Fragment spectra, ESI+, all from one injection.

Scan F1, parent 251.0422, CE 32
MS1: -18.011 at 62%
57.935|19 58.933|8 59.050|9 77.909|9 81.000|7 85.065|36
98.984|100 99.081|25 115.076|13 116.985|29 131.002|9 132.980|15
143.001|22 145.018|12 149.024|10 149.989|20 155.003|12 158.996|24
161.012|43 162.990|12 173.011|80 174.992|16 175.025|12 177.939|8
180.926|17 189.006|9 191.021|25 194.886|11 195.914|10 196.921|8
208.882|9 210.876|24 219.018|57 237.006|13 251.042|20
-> Precursor loses C2H4O2 to 191.021. Fragments with one fitting formula: 99.081 C6H11O+, 85.065 C5H9O+, 59.050 C3H7O+. Observed at 19.2 min.

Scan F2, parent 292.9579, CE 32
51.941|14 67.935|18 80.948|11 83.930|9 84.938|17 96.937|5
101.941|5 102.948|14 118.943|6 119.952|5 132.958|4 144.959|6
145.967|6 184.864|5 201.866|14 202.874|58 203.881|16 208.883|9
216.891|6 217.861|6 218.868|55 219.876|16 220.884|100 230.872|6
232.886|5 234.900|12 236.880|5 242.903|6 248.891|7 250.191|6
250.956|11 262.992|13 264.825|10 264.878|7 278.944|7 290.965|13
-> Likely inorganic or metal-containing ion. (p = 0.80). Observed at 19.2 min.

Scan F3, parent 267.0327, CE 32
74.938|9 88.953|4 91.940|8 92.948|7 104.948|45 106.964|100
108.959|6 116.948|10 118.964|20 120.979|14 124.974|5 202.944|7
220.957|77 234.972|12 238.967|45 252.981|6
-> Likely inorganic or metal-containing ion. (p = 0.80) The spectrum may be mixed. Observed at 19.2 min.

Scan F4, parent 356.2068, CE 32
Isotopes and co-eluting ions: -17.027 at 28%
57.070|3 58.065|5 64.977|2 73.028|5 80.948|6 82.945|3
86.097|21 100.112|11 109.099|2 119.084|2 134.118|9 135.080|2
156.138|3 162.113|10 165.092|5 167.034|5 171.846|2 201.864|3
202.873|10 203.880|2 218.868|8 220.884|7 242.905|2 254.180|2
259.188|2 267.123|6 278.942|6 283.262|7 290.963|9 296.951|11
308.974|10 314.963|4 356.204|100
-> Fragments with one fitting formula: 165.092 C10H13O2+, 162.113 C7H16NO3+, 135.080 C9H11O+, 134.118 C6H16NO2+, 100.112 C6H14N+, 86.097 C5H12N+, 73.028 C3H5O2+, 58.065 C3H8N+, 57.070 C4H9+. Commonly read as 86.097 (leucine or isoleucine immonium), though other structures fit. Observed at 19.2 min.

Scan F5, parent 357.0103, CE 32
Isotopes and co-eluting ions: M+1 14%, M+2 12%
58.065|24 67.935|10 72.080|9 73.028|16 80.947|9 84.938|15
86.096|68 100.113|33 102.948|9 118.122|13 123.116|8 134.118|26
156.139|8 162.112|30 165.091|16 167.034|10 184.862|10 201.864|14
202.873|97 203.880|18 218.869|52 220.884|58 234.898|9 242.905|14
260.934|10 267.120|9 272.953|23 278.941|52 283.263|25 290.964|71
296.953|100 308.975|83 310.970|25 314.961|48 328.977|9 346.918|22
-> Likely inorganic or metal-containing ion. (p = 0.80). Observed at 19.2 min.

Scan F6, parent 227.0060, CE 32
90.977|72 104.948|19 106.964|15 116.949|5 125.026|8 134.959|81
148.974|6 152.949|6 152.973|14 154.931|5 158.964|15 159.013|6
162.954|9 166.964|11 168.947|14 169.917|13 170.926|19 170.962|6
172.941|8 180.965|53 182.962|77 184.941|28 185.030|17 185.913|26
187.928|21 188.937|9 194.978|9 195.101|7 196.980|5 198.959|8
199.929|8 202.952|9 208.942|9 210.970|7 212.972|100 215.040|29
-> Likely inorganic or metal-containing ion. (p = 0.80) The spectrum may be mixed. Observed at 19.2 min.

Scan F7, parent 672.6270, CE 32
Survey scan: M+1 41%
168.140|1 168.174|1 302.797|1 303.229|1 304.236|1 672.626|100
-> Ion formula C42H83NNaO3+; adduct and structure open. Another ion of the same compound would help confirm this. Observed at 19.2 min.

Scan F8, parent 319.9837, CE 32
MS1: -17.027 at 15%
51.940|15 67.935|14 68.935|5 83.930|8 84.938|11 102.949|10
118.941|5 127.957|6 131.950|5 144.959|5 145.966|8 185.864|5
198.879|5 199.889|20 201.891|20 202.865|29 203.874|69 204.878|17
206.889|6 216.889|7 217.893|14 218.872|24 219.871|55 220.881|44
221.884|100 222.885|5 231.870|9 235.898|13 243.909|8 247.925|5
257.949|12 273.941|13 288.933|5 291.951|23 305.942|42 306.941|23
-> Likely inorganic or metal-containing ion. (p = 0.80). Observed at 19.2 min.

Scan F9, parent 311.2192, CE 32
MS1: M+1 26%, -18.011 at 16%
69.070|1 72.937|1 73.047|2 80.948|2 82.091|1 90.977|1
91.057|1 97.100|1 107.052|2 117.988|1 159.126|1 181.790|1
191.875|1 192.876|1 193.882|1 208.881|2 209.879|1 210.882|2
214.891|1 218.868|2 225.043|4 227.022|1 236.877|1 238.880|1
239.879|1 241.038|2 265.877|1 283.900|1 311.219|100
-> Reads as magnesium adduct ion (MgC18H32ONa+). A better scan would help confirm this. (p = 0.95). Observed at 19.2 min.

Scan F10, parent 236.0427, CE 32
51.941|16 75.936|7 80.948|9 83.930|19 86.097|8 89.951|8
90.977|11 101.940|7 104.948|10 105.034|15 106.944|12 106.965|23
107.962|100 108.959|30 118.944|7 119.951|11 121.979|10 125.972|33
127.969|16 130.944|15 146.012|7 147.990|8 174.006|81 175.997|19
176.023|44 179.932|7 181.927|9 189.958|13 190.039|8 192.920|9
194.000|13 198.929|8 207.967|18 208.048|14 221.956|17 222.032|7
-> Likely inorganic or metal-containing ion. (p = 0.80) The spectrum may be mixed. Observed at 19.2 min.

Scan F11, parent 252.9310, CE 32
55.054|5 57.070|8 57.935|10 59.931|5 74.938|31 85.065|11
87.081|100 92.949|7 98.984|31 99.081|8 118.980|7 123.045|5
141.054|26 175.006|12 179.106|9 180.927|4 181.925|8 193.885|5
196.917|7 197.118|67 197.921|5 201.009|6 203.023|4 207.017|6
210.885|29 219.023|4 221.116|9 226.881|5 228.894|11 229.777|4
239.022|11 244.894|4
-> No confident match or formula. The spectrum may be mixed. Observed at 19.2 min.

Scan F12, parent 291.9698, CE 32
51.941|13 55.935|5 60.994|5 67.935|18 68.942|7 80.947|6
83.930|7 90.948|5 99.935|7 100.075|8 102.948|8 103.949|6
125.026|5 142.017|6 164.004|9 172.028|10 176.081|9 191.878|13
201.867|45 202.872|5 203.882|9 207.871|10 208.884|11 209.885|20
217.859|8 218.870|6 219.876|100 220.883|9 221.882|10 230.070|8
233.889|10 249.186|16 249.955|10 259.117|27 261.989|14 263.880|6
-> Likely inorganic or metal-containing ion. (p = 0.80). Observed at 19.2 min.

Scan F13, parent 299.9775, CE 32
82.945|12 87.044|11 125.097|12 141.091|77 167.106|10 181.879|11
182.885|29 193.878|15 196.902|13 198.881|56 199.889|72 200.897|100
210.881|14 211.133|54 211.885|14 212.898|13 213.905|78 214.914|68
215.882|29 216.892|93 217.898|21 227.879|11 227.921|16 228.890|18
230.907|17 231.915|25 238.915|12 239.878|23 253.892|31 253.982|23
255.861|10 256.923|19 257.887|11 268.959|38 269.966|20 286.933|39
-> Likely inorganic or metal-containing ion. (p = 0.80) The spectrum may be mixed. Observed at 19.2 min.

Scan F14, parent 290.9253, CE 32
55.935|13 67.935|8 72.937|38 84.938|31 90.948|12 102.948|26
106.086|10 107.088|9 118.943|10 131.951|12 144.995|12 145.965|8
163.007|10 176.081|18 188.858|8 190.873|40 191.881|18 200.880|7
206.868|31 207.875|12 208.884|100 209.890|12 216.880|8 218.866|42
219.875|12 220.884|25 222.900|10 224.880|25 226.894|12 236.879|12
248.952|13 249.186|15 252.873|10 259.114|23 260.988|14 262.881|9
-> Likely inorganic or metal-containing ion. (p = 0.80) The spectrum may be mixed. Observed at 19.2 min.

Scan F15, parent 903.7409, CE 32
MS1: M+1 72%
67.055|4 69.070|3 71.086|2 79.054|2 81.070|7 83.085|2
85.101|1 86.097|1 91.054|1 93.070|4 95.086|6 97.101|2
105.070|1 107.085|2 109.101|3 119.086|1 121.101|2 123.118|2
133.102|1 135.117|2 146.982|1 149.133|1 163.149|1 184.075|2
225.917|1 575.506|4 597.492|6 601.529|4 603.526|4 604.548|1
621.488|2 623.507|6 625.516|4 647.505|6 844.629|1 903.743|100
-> Fragments with one fitting formula: 163.149 C12H19+, 149.133 C11H17+, 135.117 C10H15+, 133.102 C10H13+, 121.101 C9H13+, 119.086 C9H11+, 109.101 C8H13+, 107.085 C8H11+, 105.070 C8H9+, 97.101 C7H13+, 95.086 C7H11+, 93.070 C7H9+, 91.054 C7H7+, 86.097 C5H12N+, 85.101 C6H13+, 83.085 C6H11+, 81.070 C6H9+, 79.054 C6H7+, 71.086 C5H11+, 69.070 C5H9+, 67.055 C5H7+. Observed at 19.2 min.

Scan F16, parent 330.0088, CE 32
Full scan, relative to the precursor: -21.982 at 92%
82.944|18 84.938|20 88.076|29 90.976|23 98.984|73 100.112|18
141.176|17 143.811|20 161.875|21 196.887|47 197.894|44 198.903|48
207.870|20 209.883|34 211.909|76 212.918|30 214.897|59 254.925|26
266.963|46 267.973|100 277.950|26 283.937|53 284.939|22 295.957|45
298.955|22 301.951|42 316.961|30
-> Likely inorganic or metal-containing ion. (p = 0.80). Observed at 19.3 min.

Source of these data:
Mass spectrometer: Thermo Q Exactive HF-X Orbitrap
Run type: pooled QC
Run details: chromatography: Reversed phase; Acquity UPLC HSS T3 C18 (100 x 2.1mm, 1.8um); material: Seminal plasma
Dataset: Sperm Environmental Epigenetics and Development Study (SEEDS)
